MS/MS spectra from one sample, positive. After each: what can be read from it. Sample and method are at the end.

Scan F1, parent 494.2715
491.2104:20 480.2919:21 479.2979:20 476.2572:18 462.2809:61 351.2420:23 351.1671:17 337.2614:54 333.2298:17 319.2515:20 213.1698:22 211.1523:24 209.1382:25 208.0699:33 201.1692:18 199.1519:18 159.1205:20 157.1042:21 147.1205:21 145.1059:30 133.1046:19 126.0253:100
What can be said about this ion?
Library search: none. No formula scored well. Losses from the precursor: H2O to 476.2572. Eluted at 262 s.

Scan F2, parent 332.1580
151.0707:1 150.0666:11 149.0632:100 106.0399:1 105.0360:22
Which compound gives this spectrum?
Tentative composition C17H22N3O4+. Another ion of the same compound would help confirm this. Some main peaks are unassigned, so the spectrum may be mixed. Eluted at 263 s.

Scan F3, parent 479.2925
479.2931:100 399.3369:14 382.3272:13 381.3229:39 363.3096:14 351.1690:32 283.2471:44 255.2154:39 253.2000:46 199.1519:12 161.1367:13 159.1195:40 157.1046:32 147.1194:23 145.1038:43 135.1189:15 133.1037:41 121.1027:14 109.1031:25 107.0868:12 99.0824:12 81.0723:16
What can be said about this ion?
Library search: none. No formula scored well. Losses from the precursor: SO3 to 399.3369. Fragments with one fitting formula: 121.1027 C9H13+, 107.0868 C8H11+. Eluted at 268 s.

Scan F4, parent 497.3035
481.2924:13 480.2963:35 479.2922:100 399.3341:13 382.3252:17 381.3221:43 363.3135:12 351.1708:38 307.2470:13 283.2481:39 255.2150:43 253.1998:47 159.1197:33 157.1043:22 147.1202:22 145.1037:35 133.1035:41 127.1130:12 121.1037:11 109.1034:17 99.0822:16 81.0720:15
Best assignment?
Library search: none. Ranked ion formulas (unconfirmed): C26H45N2O5S+ (score 0.55, explains 85%). Top candidate: [M+H]+ of C26H44N2O5S. Assuming C26H45N2O5S+: fragment formulas: 479.2922 C26H43N2O4S+, 381.3221 C24H45OS+, 351.1708 C18H27N2O3S+, 283.2481 C18H35S+, 255.2150 C16H31S+, 253.1998 C16H29S+, 159.1197 C9H19S+, 157.1043 C9H17S+, 147.1202 C8H19S+, 145.1037 C8H17S+, 133.1035 C7H17S+, 127.1130 C8H15O+, 99.0822 C6H11O+. Losses from the precursor: H2O to 479.2922. Eluted at 268 s.

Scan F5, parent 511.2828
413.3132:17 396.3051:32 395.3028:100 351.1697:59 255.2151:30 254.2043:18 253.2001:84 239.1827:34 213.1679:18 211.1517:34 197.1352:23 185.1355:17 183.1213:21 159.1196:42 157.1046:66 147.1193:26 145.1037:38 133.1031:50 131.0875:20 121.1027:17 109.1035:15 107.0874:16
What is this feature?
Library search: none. Ranked ion formulas (unconfirmed): C26H43N2O6S+ (score 0.24, explains 95%). Fragments with one fitting formula: 121.1027 C9H13+. Eluted at 269 s.

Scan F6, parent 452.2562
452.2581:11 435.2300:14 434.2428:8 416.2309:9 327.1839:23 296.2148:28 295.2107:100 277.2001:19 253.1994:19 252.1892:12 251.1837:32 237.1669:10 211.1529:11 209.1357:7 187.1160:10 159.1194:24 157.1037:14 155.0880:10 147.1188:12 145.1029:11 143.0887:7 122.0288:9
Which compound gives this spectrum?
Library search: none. Ranked ion formulas (unconfirmed): C23H38N3O4S+ (score 0.44, explains 96%). Losses from the precursor: NH3 to 435.2300. Eluted at 269 s.

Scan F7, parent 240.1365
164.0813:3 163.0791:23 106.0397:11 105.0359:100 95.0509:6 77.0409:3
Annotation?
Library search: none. Ranked ion formulas (unconfirmed): C8H22N3O3S+ (score 0.13, explains 92%). Fragments with one fitting formula: 95.0509 C6H7O+. Eluted at 272 s.

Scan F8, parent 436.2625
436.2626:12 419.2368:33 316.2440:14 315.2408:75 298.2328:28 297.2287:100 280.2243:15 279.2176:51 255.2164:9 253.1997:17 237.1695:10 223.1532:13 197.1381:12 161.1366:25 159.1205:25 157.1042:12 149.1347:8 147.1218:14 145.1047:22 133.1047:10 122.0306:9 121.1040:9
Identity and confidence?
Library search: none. Ranked ion formulas (unconfirmed): C23H38N3O3S+ (score 0.63, explains 93%). Top candidate: [M+H]+ of C23H37N3O3S. Assuming C23H38N3O3S+: assigned ions: 419.2368 C23H35N2O3S+, 315.2408 C20H31N2O+, 280.2243 C17H30NO2+, 255.2164 C16H31S+, 253.1997 C16H29S+, 237.1695 C15H25S+, 223.1532 C14H23S+, 197.1381 C12H21S+, 161.1366 C9H21S+, 159.1205 C9H19S+, 157.1042 C9H17S+, 147.1218 C8H19S+, 145.1047 C8H17S+, 133.1047 C7H17S+. Losses from the precursor: NH3 to 419.2368. Eluted at 275 s.

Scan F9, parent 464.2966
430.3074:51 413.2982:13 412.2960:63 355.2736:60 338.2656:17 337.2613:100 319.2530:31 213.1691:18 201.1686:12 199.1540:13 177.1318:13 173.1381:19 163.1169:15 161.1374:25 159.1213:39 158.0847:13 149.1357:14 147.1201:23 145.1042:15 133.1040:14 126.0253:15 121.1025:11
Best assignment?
Tentative composition C26H42NO6+. This scan alone may not settle the call. Some main peaks are unassigned, so the spectrum may be mixed. Eluted at 276 s.

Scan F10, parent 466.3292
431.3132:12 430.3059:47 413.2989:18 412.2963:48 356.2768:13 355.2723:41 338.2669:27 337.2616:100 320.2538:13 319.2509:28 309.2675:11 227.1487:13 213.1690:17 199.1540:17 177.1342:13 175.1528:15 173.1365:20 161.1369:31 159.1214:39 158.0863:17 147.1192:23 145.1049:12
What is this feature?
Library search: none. No formula scored well. Losses from the precursor: 2 H2O to 430.3059, 3 H2O to 412.2963. Eluted at 276 s.

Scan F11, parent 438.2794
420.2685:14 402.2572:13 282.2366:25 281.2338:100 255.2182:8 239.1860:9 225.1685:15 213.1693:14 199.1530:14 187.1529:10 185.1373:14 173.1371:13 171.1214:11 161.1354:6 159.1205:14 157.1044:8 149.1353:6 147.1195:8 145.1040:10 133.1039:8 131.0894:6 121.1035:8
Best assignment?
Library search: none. Ranked ion formulas (unconfirmed): C23H40N3O3S+ (score 0.31, explains 93%). Losses from the precursor: H2O to 420.2685, 2 H2O to 402.2572. Eluted at 279 s.

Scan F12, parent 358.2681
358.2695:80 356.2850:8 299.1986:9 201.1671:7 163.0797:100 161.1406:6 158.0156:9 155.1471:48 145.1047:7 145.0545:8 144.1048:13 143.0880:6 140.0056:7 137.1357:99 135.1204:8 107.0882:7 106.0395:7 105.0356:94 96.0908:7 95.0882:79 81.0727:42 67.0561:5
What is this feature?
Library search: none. No formula scored well. Fragments with one fitting formula: 161.1406 C6H17N4O+, 67.0561 C5H7+. Eluted at 280 s.

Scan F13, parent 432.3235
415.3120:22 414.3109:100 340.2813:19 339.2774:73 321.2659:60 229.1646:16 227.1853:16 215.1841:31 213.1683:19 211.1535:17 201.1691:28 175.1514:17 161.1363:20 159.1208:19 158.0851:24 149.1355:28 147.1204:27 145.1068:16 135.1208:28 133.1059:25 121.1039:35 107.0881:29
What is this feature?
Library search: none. No formula scored well. Losses from the precursor: H2O to 414.3109. Eluted at 284 s.

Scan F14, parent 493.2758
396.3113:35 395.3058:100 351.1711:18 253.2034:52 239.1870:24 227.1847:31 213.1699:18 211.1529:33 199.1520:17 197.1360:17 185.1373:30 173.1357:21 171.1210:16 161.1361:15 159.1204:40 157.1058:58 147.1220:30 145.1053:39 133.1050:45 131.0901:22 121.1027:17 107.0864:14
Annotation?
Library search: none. No formula scored well. Fragments with one fitting formula: 121.1027 C9H13+, 107.0864 C8H11+. Eluted at 302 s.

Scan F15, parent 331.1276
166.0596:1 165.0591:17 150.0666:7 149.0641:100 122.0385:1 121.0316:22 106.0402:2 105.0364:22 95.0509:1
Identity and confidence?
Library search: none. Ranked ion formulas (unconfirmed): C18H17F2N2O2+ (score 0.78, explains 100%). Top candidate: [M+H]+ of C18H16F2N2O2. Eluted at 310 s.

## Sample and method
Species: Homo sapiens
Instrument: maXis
Preparation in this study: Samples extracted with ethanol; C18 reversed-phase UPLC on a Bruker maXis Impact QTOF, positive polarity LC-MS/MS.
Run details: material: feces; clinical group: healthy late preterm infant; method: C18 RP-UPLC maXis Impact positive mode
